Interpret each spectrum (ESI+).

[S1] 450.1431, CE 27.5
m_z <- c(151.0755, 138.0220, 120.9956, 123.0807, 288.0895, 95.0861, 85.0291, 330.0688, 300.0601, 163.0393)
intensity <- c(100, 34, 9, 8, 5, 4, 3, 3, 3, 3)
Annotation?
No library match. No confident formula. Small ions: 151.0755 C9H11O2+, 123.0807 C8H11O+.

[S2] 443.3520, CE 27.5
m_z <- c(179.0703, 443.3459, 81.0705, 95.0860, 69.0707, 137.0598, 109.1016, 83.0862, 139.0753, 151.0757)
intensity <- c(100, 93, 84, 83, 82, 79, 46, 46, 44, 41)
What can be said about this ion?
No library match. No confident formula. Small ions: 151.0757 C9H11O2+, 137.0598 C8H9O2+, 109.1016 C8H13+, 95.0860 C7H11+.

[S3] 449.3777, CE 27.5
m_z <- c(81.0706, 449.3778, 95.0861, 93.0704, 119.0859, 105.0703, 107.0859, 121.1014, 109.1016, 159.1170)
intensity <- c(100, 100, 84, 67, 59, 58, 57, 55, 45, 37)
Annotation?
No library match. No confident formula. Small ions: 159.1170 C12H15+, 121.1014 C9H13+, 119.0859 C9H11+, 109.1016 C8H13+, 107.0859 C8H11+, 105.0703 C8H9+, 95.0861 C7H11+, 93.0704 C7H9+.

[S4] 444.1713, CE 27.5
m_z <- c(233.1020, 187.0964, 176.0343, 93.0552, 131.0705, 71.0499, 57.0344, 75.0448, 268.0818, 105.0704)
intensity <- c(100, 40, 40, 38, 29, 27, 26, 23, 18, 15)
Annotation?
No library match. No confident formula. Small ions: 131.0705 C6H11O3+, 105.0704 C8H9+, 93.0552 C3H9O3+.

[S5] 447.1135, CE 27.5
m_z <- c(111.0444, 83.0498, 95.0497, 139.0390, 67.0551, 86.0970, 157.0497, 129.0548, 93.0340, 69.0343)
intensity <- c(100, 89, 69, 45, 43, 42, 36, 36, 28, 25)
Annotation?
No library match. No confident formula. Small ions: 157.0497 C7H9O4+, 139.0390 C7H7O3+, 129.0548 C6H9O3+, 111.0444 C6H7O2+, 95.0497 C6H7O+, 93.0340 C6H5O+, 86.0970 C5H12N+. Commonly read as 86.0970 (leucine or isoleucine immonium), though other structures fit.

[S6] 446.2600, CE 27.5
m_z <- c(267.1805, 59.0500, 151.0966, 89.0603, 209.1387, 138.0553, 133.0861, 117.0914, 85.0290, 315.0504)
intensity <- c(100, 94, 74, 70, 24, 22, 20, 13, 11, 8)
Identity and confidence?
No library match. No confident formula. Small ions: 151.0966 C6H15O4+, 138.0553 C7H8NO2+, 133.0861 C6H13O3+, 117.0914 C6H13O2+, 85.0290 C4H5O2+. Commonly read as 133.0861 (polyethylene glycol unit), though other structures fit.

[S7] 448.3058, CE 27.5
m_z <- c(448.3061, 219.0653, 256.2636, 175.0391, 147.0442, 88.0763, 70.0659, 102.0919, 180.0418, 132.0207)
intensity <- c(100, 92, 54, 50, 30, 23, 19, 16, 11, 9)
assignment <- c("C26H42NO5+ precursor", "C12H11O4+", "C16H34NO+", "C10H7O3+", "C9H7O2+", "C4H10NO+", "C4H8N+", "C5H12NO+", "C9H8O4+•", NA)
What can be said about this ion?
Tentative composition C26H42NO5+.

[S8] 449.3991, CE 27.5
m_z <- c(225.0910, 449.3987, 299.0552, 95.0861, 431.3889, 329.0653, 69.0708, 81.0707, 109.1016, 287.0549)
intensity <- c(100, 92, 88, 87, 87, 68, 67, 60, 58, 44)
assignment <- c(NA, "C29H53O3+ precursor", NA, "C7H11+", "C29H51O2+ (H2O lost)", NA, "C5H9+", "C6H9+", "C8H13+", NA)
Best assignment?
The ion is C29H53O3+.

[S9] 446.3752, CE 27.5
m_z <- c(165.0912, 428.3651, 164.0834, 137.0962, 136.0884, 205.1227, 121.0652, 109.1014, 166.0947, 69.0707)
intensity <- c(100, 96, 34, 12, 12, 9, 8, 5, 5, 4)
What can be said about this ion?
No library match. Candidate ion formulas, none certain: C27H48N3O2+, score 0.53. The first would be C27H47N3O2 as [M+H]+. If C27H48N3O2+: fragment formulas: 428.3651 C27H46N3O+, 205.1227 C13H17O2+, 165.0912 C10H13O2+, 137.0962 C9H13O+, 121.0652 C8H9O+, 109.1014 C8H13+. Neutral losses: H2O to 428.3651.

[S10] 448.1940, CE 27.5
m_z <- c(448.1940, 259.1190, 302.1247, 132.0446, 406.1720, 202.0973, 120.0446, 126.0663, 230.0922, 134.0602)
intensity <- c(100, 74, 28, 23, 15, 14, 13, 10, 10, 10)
assignment <- c("C19H26N7O6+ precursor", NA, "C14H16N5O3+", "C8H6NO+", "C18H24N5O6+ (CH2N2 lost)", "C11H12N3O+", "C7H6NO+", "C5H8N3O+", "C12H12N3O2+", "C8H8NO+")
What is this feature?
Tentatively NC1=NC2NCC(CNc3ccc(C(=O)NC(CCC(=O)O)C(=O)O)cc3)NC2C(=O)N1 (C19H25N7O6, [M+H]+). Class: Carboxylic acids and derivatives.
Structure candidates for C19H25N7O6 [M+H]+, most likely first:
  57% NC1=NC2NCC(CNc3ccc(C(=O)NC(CCC(=O)O)C(=O)O)cc3)NC2C(=O)N1
  43% something else

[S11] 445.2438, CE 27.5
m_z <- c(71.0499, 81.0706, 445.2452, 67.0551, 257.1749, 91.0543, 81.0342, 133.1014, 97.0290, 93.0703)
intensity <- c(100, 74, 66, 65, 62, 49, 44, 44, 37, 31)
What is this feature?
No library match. No confident formula. Small ions: 133.1014 C10H13+, 97.0290 C5H5O2+, 93.0703 C7H9+, 91.0543 C7H7+. Commonly read as 91.0543 (benzyl or tropylium), though other structures fit.

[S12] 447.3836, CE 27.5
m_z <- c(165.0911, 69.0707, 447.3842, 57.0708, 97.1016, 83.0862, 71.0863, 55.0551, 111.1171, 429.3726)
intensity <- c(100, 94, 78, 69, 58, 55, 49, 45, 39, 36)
assignment <- c("C10H13O2+", "C5H9+", "C29H51O3+ precursor", "C4H9+", "C7H13+", "C6H11+", "C5H11+", "C4H7+", "C8H15+", "C29H49O2+ (H2O lost)")
Identity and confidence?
Likely formula C29H50O3 ([M+H]+, ion C29H51O3+). Class: Prenol lipids.
Structure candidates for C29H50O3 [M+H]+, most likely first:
  30% Tocopherylquinone, CC1=C(C)C(=O)C(CCC(C)(O)CCCC(C)CCCC(C)CCCC(C)C)=C(C)C1=O
  16% Cc1c(O)c(C)c2c(c1CO)OC(C)(CCCC(C)CCCC(C)CCCC(C)C)CC2
  10% CC1=C(C)C2(O)OC(C)(CCCC(C)CCCC(C)CCCC(C)C)CCC2=C(C)C1=O
  7% CC1=C(C)C2=C(CCC(C)(CCCC(C)CCCC(C)CCCC(C)C)O2)C(C)(O)C1=O
  6% Cc1c(C)c2c(c(C)c1OO)CCC(C)(CCCC(C)CCCC(C)CCCC(C)C)O2
  31% something else

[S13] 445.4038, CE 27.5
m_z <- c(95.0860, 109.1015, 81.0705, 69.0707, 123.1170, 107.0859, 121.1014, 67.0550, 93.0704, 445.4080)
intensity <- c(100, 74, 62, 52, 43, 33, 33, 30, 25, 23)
assignment <- c("C7H11+", "C8H13+", "C6H9+", "C5H9+", "C9H15+", "C8H11+", "C9H13+", "C5H7+", "C7H9+", "C30H53O2+ precursor")
What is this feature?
Likely formula C30H52O2 ([M+H]+, ion C30H53O2+).

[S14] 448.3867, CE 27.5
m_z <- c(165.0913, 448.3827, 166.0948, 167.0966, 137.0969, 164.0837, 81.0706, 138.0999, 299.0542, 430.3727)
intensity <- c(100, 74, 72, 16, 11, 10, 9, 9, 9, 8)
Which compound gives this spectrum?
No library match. No confident formula. Small ions: 165.0913 C10H13O2+.

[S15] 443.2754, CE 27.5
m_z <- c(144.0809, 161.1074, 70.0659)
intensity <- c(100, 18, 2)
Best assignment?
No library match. Candidate ion formulas, none certain: C22H39N2O7+, score 0.57. The first would be C22H38N2O7 as [M+H]+. If C22H39N2O7+: fragments: 161.1074 C10H13N2+, 144.0809 C10H10N+.

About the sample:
Species named by the depositors: Tamarindus indica
MS platform: Q Exactive
Study: Reference metabolome of Tamarindus indica, several tissues, redundant spectra removed
